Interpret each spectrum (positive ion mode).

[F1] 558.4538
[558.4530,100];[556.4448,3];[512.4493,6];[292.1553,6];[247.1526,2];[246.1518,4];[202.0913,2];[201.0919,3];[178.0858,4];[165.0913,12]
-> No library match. Formula: undetermined. Low-mass fragments fit 165.0913 C10H13O2+. RT 602 s.

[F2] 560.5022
[560.5020,100] <C36H66NO3+ precursor>;[558.4503,23];[557.4457,9];[280.2399,4];[279.2307,21] <C18H31O2+>;[264.2688,5] <C18H34N+>;[261.2219,5];[165.0914,13] <C10H13O2+>;[123.1160,4] <C9H15+>;[109.1005,7] <C8H13+>
-> The ion is C36H66NO3+. This scan alone may not settle the call. RT 594 s.

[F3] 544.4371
[544.4367,100] <C34H58NO4+ precursor>;[542.4213,3];[499.4304,2];[498.4266,3];[278.1392,5] <C15H20NO4+>;[266.1368,2];[232.1352,4];[166.0949,2];[165.0909,13] <C10H13O2+>;[116.0697,3] <C5H10NO2+>
-> Best ion formula, uncertain: C34H58NO4+. This scan alone may not settle the call. RT 586 s.

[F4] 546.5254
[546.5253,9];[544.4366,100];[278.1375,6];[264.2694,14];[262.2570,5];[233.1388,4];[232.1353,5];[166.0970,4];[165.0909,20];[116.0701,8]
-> The ion is C36H68NO2+. This scan alone may not settle the call. Much of the strong signal is not assigned to this ion. RT 601 s.

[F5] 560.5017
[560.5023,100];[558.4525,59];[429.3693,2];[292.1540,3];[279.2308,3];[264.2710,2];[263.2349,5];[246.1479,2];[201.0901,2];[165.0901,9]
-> Best ion formula, uncertain: C36H66NO3+. This scan alone may not settle the call. RT 597 s.

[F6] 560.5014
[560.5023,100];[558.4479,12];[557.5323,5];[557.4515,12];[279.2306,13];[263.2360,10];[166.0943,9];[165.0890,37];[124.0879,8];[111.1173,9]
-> Best ion formula, uncertain: C36H66NO3+. This scan alone may not settle the call. RT 592 s.

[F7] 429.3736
[429.3736,100] <C29H49O2+ precursor>;[427.3044,7];[205.1236,15];[191.1054,7] <C12H15O2+>;[177.0912,11] <C11H13O2+>;[166.0945,10];[165.0909,96] <C10H13O2+>;[164.0847,11];[137.0936,4];[136.0889,5]
-> The ion is C29H49O2+. This scan alone may not settle the call. RT 586 s.

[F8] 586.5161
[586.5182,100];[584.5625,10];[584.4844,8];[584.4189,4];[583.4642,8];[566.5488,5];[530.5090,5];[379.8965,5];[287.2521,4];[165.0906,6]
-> The ion is C36H69NNaO3+. This ion alone may not settle the call. RT 603 s.

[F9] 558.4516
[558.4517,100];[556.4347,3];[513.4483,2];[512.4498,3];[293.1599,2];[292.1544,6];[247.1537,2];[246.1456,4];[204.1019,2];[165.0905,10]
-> Best ion formula, uncertain: C35H60NO4+. RT 600 s.

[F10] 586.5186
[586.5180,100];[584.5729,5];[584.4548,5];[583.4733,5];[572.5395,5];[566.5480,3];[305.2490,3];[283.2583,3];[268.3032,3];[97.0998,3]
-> Best ion formula, uncertain: C38H68NO3+. This scan alone may not settle the call. RT 602 s.

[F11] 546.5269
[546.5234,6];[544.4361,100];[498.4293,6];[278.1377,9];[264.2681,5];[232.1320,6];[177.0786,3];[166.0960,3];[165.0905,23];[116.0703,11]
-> The ion is C36H68NO2+. This scan alone may not settle the call. Much of the strong signal is not assigned to this ion. RT 600 s.

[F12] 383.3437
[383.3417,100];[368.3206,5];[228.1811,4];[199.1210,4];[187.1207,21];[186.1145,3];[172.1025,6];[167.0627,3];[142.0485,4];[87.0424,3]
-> Best ion formula, uncertain: C26H43N2+. This scan alone may not settle the call. RT 594 s.

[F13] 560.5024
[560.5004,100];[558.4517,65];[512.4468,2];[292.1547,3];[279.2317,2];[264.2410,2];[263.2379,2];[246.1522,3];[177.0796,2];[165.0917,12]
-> Best ion formula, uncertain: C36H66NO3+. This scan alone may not settle the call. RT 598 s.

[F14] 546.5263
[546.5317,29];[544.4401,100];[278.1376,7];[264.2684,19] <C18H34N+>;[262.2527,20] <C18H32N+>;[252.2726,7];[232.1322,9];[203.1030,7];[165.0917,50] <C10H13O2+>;[116.0711,15] <C5H10NO2+>
-> The ion is C36H68NO2+. This scan alone may not settle the call. RT 602 s.

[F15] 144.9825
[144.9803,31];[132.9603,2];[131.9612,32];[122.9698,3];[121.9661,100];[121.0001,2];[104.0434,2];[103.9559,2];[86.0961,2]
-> Likely inorganic or metal-containing ion. RT 589 s.

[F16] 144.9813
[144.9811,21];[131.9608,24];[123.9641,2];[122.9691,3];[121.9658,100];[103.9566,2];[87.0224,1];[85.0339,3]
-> Likely inorganic or metal-containing ion. RT 590 s.

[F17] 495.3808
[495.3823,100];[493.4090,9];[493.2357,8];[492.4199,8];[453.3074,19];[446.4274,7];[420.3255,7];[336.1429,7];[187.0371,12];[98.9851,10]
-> The ion is C31H52NaO3+. This ion alone may not settle the call. RT 604 s.

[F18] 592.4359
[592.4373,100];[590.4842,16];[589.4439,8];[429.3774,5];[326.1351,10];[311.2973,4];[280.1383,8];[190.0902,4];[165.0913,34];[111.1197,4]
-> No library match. Formula: undetermined. Low-mass fragments fit 165.0913 C10H13O2+. RT 589 s.

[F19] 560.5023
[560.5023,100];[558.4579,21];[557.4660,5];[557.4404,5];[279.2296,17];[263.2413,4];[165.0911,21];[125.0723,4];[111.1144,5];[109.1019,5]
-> The ion is C36H66NO3+. This scan alone may not settle the call. RT 594 s.

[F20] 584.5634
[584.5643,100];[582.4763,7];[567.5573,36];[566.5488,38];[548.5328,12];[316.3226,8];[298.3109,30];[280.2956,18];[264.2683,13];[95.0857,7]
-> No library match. Candidate ion formulas, none certain: C36H74NO4+ 0.74. If right, neutral C36H73NO4, [M+H]+. If C36H74NO4+: main product ions: 566.5488 C36H72NO3+, 298.3109 C19H40NO+, 264.2683 C18H34N+, 95.0857 C7H11+. RT 597 s.

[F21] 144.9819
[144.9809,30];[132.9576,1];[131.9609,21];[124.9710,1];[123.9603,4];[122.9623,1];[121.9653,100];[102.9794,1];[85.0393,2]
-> Likely inorganic or metal-containing ion. RT 588 s.

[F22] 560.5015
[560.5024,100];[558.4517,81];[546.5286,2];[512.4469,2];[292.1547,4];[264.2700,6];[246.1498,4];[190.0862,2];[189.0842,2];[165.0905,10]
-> Best ion formula, uncertain: C36H66NO3+. This scan alone may not settle the call. RT 599 s.

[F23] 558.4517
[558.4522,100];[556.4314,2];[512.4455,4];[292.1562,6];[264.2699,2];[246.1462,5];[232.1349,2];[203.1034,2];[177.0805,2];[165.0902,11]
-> Best ion formula, uncertain: C35H60NO4+. RT 601 s.

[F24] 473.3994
[473.3975,35] <C31H53O3+ precursor>;[471.3280,45];[431.3927,15];[428.3651,6];[413.3633,10];[208.1051,19];[207.1004,100] <C12H15O3+>;[166.0906,8];[165.0904,72] <C10H13O2+>;[137.0965,8] <C9H13O+>
-> [M+H]+ of C31H52O3; probably alpha-TOCHOPHERYL ACETATE, CC(=O)Oc1c(C)c(C)c2c(c1C)CCC(C)(CCCC(C)CCCC(C)CCCC(C)C)O2 or a near isomer. Likely class: Prenol lipids. This scan alone may not settle the call. RT 604 s.
Possible structures for C31H52O3 [M+H]+ (probability): alpha-TOCHOPHERYL ACETATE, CC(=O)Oc1c(C)c(C)c2c(c1C)CCC(C)(CCCC(C)CCCC(C)CCCC(C)C)O2 (0.32); CC(=O)Oc1c(C)c(C)c2c(c1C)CCC(C)(CCCCC(C)CCCC(C)CCC(C)C)O2 (0.06); CCCCCCCCCCCCCCCCC1(C)CCc2c(C)c(OC(C)=O)c(C)c(C)c2O1 (0.05); CCC(CCCC(C)CCCC(C)C)CCC1(C)CCc2c(C)c(OC(C)=O)c(C)c(C)c2O1 (0.04); not listed (0.53)

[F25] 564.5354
[564.5352,100] <C36H70NO3+ precursor>;[562.4348,9];[547.5314,19];[546.5230,74] <C36H68NO2+ (H2O lost)>;[528.5126,8] <C36H66NO+ (2 H2O lost)>;[284.2958,34];[266.2832,29] <C18H36N+>;[165.0881,14];[97.0988,9];[83.0877,9]
-> Likely formula C36H69NO3 ([M+H]+, ion C36H70NO3+). RT 586 s.

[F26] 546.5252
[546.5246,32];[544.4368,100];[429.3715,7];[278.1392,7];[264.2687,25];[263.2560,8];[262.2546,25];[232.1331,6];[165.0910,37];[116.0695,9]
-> The ion is C36H68NO2+. This scan alone may not settle the call. RT 601 s.

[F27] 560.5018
[560.5034,100] <C36H66NO3+ precursor>;[558.4518,10];[558.3044,3];[557.5448,3];[557.4562,7];[429.3728,4] <C29H49O2+>;[279.2315,15] <C18H31O2+>;[263.2318,4];[165.0912,24] <C10H13O2+>;[81.0701,3] <C6H9+>
-> The ion is C36H66NO3+. This scan alone may not settle the call. RT 593 s.

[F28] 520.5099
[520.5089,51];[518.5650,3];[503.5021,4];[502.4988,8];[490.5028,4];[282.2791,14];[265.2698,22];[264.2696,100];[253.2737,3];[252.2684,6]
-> The ion is C34H66NO2+. This scan alone may not settle the call. RT 593 s.

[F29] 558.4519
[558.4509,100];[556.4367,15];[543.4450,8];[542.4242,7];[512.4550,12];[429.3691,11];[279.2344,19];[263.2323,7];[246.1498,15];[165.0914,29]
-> Best ion formula, uncertain: C35H60NO4+. RT 595 s.

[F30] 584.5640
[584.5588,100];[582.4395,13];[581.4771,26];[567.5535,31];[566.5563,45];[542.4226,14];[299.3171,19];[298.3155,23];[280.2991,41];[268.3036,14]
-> The ion is C36H74NO4+. This scan alone may not settle the call. RT 596 s.

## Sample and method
Organism: Homo sapiens
MS platform: maXis impact HD
Material: stool (fecal swab)
Method: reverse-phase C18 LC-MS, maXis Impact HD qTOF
Extract: 90% ethanol-water
Study: American Gut Phase 1 - Metabolomics
Keywords: human, stool, fecal, metabolome
